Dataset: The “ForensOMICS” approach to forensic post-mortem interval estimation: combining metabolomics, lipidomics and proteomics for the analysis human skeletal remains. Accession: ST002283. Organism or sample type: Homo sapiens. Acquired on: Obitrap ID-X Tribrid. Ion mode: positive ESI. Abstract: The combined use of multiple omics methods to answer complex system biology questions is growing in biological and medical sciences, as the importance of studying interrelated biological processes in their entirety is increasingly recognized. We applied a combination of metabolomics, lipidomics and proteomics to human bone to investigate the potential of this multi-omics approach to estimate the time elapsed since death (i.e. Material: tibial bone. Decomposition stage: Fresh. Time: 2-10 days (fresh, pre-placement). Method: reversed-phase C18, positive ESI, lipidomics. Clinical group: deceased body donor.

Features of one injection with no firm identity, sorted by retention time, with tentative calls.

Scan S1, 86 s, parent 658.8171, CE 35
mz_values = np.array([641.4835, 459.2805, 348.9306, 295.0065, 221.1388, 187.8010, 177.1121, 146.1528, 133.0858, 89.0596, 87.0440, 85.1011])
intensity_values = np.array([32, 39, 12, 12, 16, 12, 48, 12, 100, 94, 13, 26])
Fragments with one fitting formula: 89.0596 C4H9O2+, 87.0440 C4H7O2+, 85.1011 C6H13+.

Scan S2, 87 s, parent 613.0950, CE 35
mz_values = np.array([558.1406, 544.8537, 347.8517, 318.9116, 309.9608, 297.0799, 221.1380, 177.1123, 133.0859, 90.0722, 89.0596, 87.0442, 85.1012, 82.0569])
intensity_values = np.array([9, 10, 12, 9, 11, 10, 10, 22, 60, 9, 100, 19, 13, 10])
Fragments with one fitting formula: 89.0596 C4H9O2+, 87.0442 C4H7O2+, 85.1012 C6H13+. The spectrum may be mixed.

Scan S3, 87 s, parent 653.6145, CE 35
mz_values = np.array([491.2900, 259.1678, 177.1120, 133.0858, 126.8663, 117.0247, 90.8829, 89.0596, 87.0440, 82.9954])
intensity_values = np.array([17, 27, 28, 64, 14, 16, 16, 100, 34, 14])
Fragments with one fitting formula: 89.0596 C4H9O2+, 87.0440 C4H7O2+.
